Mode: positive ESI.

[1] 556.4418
> 71.0859: 27
> 87.0442: 56 [C4H7O2+]
> 89.0598: 999 [C4H9O2+]
> 133.0859: 614 [C6H13O3+]
> 177.1119: 230 [C8H17O4+]
> 221.1387: 27
> 327.2029: 25
> 371.2284: 215 [C16H35O9+]
Result: Likely Octaethylene glycol monododecyl ether, CCCCCCCCCCCCOCCOCCOCCOCCOCCOCCOCCOCCO or a close isomer (C28H58O9, [M+NH4]+). Confidence 0.74. Observed at 6.8 min.
Chance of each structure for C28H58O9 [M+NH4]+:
- Octaethylene glycol monododecyl ether, CCCCCCCCCCCCOCCOCCOCCOCCOCCOCCOCCOCCO: 74%
- none of these: 26%

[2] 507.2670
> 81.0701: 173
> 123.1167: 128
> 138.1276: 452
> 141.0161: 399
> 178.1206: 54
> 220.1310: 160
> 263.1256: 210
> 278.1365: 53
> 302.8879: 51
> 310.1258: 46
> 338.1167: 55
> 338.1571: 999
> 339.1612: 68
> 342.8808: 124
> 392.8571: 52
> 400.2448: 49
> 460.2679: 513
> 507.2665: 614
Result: Low-mass fragments fit 138.1276 C9H16N+, 123.1167 C9H15+, 81.0701 C6H9+. Ranked ion formulas (unconfirmed): C24H40N2NaO8+, score 0.20. Observed at 6.8 min.

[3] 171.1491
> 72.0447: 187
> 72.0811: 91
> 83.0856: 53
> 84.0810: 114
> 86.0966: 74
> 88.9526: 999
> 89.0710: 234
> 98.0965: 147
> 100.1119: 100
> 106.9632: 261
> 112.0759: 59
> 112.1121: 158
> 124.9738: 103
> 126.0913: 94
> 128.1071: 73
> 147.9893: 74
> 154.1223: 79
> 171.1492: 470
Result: Ion formula probably C9H19N2O+. Observed at 6.8 min.

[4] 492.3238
> 57.0704: 94 [C4H9+]
> 90.9767: 25
> 251.0465: 482 [C12H12O4P+]
> 252.0497: 29
> 288.9226: 21
> 307.1086: 592 [C16H20O4P+]
> 308.1120: 45
> 363.1720: 999 [C20H28O4P+]
> 364.1754: 88
> 419.2345: 403 [C24H36O4P+ (C4H11N lost)]
> 420.2387: 39
> 475.2968: 110 [C28H44O4P+ (NH3 lost)]
Result: Tentatively bis(2,4-ditert-butylphenyl) hydrogen phosphate, CC(C)(C)c1ccc(OP(=O)(O)Oc2ccc(C(C)(C)C)cc2C(C)(C)C)c(C(C)(C)C)c1 (C28H43O4P, [M+NH4]+). Class: Organic phosphoric acids and derivatives. Confidence 0.64. Observed at 6.8 min.
Chance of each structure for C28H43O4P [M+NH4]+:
- bis(2,4-ditert-butylphenyl) hydrogen phosphate, CC(C)(C)c1ccc(OP(=O)(O)Oc2ccc(C(C)(C)C)cc2C(C)(C)C)c(C(C)(C)C)c1: 64%
- bis(2,6-ditert-butylphenyl) hydrogen phosphate, CC(C)(C)c1cccc(C(C)(C)C)c1OP(=O)(O)Oc1c(C(C)(C)C)cccc1C(C)(C)C: 4%
- bis(3,5-ditert-butylphenyl) hydrogen phosphate, CC(C)(C)c1cc(OP(=O)(O)Oc2cc(C(C)(C)C)cc(C(C)(C)C)c2)cc(C(C)(C)C)c1: 3%
- none of these: 29%

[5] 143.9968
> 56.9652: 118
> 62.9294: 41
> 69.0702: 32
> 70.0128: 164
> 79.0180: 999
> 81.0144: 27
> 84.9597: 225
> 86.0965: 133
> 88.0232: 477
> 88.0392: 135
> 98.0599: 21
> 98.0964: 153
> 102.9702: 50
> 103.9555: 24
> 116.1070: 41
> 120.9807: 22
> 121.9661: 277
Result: Likely inorganic or metal-containing ion. A better scan would help confirm this. Confidence 0.78. Observed at 6.8 min.

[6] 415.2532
> 73.0286: 134 [C3H5O2+]
> 81.0697: 31
> 87.0440: 71 [C4H7O2+]
> 89.0597: 999 [C4H9O2+]
> 90.0632: 21
> 95.0856: 27
> 119.0854: 120 [C9H11+]
> 133.0858: 541 [C6H13O3+]
> 145.1127: 20
> 175.1487: 30
> 177.1121: 109 [C8H17O4+]
> 221.1389: 21
> 271.1532: 30
> 278.9000: 25
> 300.8854: 33
> 346.2425: 38
> 368.8751: 41
> 374.8470: 27
Result: Tentatively Nonaethylene glycol, OCCOCCOCCOCCOCCOCCOCCOCCOCCO (C18H38O10, [M+H]+). Class: Organooxygen compounds. Confidence 0.59. Observed at 6.8 min.
Chance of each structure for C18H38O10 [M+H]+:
- Nonaethylene glycol, OCCOCCOCCOCCOCCOCCOCCOCCOCCO: 59%
- none of these: 41%

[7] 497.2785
> 66.8983: 5
> 101.8672: 5
> 171.1382: 21
> 297.2224: 6
> 385.1545: 25 [C20H27NaO4P+]
> 441.2166: 209 [C24H35NaO4P+ (C4H8 lost)]
> 442.2217: 19
> 497.2791: 999 [C28H43NaO4P+ precursor]
Result: Tentatively bis(2,4-ditert-butylphenyl) hydrogen phosphate, CC(C)(C)c1ccc(OP(=O)(O)Oc2ccc(C(C)(C)C)cc2C(C)(C)C)c(C(C)(C)C)c1 (C28H43O4P, [M+Na]+). Another ion of the same compound would help confirm this. Confidence 0.53. Observed at 6.8 min.

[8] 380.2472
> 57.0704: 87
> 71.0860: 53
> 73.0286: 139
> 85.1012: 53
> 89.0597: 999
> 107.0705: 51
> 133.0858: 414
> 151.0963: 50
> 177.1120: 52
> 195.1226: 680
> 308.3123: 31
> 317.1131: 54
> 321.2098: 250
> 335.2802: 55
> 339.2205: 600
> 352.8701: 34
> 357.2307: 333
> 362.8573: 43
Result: Low-mass fragments fit 133.0858 C6H13O3+, 107.0705 C4H11O3+, 89.0597 C4H9O2+, 85.1012 C6H13+, 73.0286 C3H5O2+, 71.0860 C5H11+, 57.0704 C4H9+. Possible markers: 133.0858 (polyethylene glycol unit), 89.0597 (polyethylene glycol unit). Ranked ion formulas (unconfirmed): C18H38NO5S+, score 0.12. Observed at 6.9 min.

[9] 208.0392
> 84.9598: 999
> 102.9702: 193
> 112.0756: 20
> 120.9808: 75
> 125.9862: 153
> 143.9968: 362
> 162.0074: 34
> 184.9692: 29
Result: Probably not a sample metabolite as such: calcium adduct ion, CaC7H10N3O2+. Confidence 0.80. Observed at 6.9 min.

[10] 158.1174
> 56.0500: 228 [C3H6N+]
> 69.0702: 168 [C5H9+ (C3H7NO2 lost)]
> 70.0654: 139 [C4H8N+ (C4H8O2 lost)]
> 72.0811: 198 [C4H10N+ (C4H6O2 lost)]
> 84.0808: 211 [C5H10N+ (C3H6O2 lost)]
> 84.9598: 115
> 86.0965: 506 [C5H12N+ (C3H4O2 lost)]
> 90.9766: 854
> 97.0076: 408
> 98.0964: 399 [C6H12N+ (C2H4O2 lost)]
> 102.0550: 220 [C4H8NO2+ (C4H8 lost)]
> 102.0914: 189 [C5H12NO+ (C3H4O lost)]
> 106.9919: 358
> 112.0757: 256 [C6H10NO+ (C2H6O lost)]
> 112.1121: 999 [C7H14N+ (CH2O2 lost)]
> 114.0916: 95 [C6H12NO+ (C2H4O lost)]
> 125.0025: 950
> 158.1176: 280 [C8H16NO2+ precursor]
Result: Likely formula C8H15NO2 ([M+H]+, ion C8H16NO2+). Confidence 0.88. Observed at 6.9 min.

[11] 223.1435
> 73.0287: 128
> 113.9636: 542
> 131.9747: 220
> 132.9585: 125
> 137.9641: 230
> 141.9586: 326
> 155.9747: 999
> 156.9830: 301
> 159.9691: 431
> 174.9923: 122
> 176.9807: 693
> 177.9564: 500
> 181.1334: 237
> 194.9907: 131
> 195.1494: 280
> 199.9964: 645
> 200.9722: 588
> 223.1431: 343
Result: Neutral losses: CO to 195.1494, C2H2O to 181.1334. Low-mass fragments fit 73.0287 C3H5O2+. Observed at 6.9 min.

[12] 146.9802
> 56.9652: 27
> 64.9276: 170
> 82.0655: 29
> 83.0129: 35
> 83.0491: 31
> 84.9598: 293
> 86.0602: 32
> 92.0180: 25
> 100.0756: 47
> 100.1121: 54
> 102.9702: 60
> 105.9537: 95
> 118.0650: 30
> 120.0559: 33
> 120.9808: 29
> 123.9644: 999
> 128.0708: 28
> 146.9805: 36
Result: Likely inorganic or metal-containing ion. Confidence 0.80. Observed at 6.9 min.

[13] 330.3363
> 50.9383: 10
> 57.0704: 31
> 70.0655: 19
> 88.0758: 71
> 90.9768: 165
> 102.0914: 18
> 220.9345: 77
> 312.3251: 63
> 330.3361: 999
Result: Ion formula C20H44NO2+; adduct and structure open. Observed at 6.9 min.

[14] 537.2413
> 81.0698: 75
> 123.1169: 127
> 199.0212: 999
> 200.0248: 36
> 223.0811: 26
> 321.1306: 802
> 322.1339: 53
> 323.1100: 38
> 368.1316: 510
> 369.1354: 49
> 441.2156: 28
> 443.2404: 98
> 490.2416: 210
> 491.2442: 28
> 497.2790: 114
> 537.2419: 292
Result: Low-mass fragments fit 123.1169 C9H15+, 81.0698 C6H9+. Observed at 6.9 min.

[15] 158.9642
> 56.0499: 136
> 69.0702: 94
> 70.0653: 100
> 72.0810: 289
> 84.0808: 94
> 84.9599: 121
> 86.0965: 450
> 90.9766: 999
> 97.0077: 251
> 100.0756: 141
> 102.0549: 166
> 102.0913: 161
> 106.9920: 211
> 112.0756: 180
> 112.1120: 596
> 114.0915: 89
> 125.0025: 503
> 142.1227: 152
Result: Unknown. Observed at 6.9 min.

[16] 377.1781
> 85.0285: 34 [C4H5O2+]
> 85.9854: 35
> 86.0966: 43
> 123.1168: 42 [C9H15+]
> 227.2005: 802
> 290.8963: 283
> 308.9066: 246
> 355.2169: 84
> 377.1777: 999 [C15H30NaO9+ precursor]
Result: Ion formula probably C15H30NaO9+. Another ion of the same compound would help confirm this. Confidence 0.83. Observed at 6.9 min.

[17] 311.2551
> 57.0703: 369 [C4H9+]
> 71.0857: 66 [C5H11+]
> 73.0287: 322 [C3H5O2+]
> 87.0446: 45 [C4H7O2+]
> 89.0597: 297
> 133.0856: 109
> 154.8843: 64
> 176.0654: 69
> 205.9833: 49
> 288.9262: 65
> 311.2547: 999 [C17H36NaO3+ precursor]
Result: Ion formula probably C17H36NaO3+. Confidence 0.58. Observed at 7.0 min.

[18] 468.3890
> 57.0703: 317 [C4H9+]
> 71.0859: 272 [C5H11+]
> 72.0810: 38
> 85.1012: 193 [C6H13+]
> 89.0597: 999
> 94.9532: 34
> 133.0859: 493
> 135.0031: 77
> 177.1123: 84
> 182.8208: 35
> 265.9107: 45
> 283.1760: 70 [C12H27O7+]
> 451.3627: 61 [C24H51O7+ (NH3 lost)]
Result: [M+NH4]+ of C24H50O7; a weak lead is Hexaethylene glycol monododecyl ether, CCCCCCCCCCCCOCCOCCOCCOCCOCCOCCO or something close to it. Confidence 0.56. Observed at 7.0 min.
Chance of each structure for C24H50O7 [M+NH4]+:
- Hexaethylene glycol monododecyl ether, CCCCCCCCCCCCOCCOCCOCCOCCOCCOCCO: 56%
- none of these: 44%

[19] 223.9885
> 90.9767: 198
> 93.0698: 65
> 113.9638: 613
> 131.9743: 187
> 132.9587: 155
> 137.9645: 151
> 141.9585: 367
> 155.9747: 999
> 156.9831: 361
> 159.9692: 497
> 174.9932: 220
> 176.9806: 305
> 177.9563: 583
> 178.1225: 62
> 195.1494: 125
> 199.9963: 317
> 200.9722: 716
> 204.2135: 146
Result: Likely inorganic or metal-containing ion. Confidence 0.80. Observed at 7.0 min.

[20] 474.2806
> 55.0547: 275 [C4H7+]
> 56.0500: 396 [C3H6N+]
> 56.0625: 148
> 57.0704: 163 [C4H9+]
> 83.0492: 214 [C5H7O+]
> 83.0856: 131 [C6H11+]
> 84.0445: 881 [C4H6NO+]
> 86.0600: 277 [C4H8NO+]
> 107.0855: 287 [C8H11+]
> 122.1090: 356
> 123.1168: 999 [C9H15+]
> 125.0961: 584 [C8H13O+]
> 152.1072: 158 [C9H14NO+]
> 170.1173: 280 [C9H16NO2+]
> 251.0466: 639
> 307.1086: 616
> 363.1721: 839
> 419.2354: 151
Result: Likely formula C22H36N2O8 ([M+NH4]+, ion C22H40N3O8+). Another ion of the same compound would help confirm this. Confidence 0.85. Observed at 7.0 min.

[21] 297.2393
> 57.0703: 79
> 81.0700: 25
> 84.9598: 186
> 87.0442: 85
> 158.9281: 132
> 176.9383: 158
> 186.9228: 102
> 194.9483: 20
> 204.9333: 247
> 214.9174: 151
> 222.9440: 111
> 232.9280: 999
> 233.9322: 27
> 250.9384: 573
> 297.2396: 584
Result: Likely inorganic or metal-containing ion. Confidence 0.80. Observed at 7.0 min.

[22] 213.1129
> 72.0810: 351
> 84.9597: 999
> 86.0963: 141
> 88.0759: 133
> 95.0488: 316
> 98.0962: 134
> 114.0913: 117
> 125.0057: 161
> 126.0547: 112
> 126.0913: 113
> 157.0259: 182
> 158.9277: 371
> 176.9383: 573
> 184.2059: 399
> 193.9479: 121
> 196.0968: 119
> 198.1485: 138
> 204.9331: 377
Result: Low-mass fragments fit 95.0488 C6H7O+, 88.0759 C4H10NO+, 72.0810 C4H10N+. Observed at 7.0 min.

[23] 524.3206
> 56.0499: 556 [C3H6N+]
> 57.0703: 39
> 81.0701: 328 [C6H9+]
> 95.0854: 43 [C7H11+]
> 115.0390: 194 [C5H7O3+]
> 123.1168: 999 [C9H15+]
> 133.0490: 51 [C5H9O4+]
> 138.1278: 263 [C9H16N+]
> 186.0758: 31
> 195.1380: 61 [C12H19O2+]
> 222.0115: 34
> 255.1583: 39
> 270.1693: 75 [C14H24NO4+]
Result: Ion formula probably C28H46NO8+. Confidence 0.81. Observed at 7.0 min.

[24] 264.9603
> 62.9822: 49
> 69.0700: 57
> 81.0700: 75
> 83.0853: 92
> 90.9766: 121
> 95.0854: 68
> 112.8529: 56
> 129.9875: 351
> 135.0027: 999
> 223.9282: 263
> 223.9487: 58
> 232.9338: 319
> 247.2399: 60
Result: Neutral losses: CH4O to 232.9338. Observed at 7.0 min.

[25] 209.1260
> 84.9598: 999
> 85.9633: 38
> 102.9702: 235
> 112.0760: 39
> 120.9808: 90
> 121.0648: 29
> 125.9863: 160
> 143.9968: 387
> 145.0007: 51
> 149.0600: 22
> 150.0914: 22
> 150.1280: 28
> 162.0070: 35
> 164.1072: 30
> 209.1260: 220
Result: Ion formula C9H18N2NaO2+; adduct and structure open. Another ion of the same compound would help confirm this. Much of the strong signal is not assigned to this ion. Observed at 7.1 min.

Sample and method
Mass spectrometer: Q Exactive
Study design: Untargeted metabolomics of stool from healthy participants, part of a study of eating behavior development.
Run type: blank
Method: C18 RP-UHPLC, Q Exactive, positive mode
Dataset: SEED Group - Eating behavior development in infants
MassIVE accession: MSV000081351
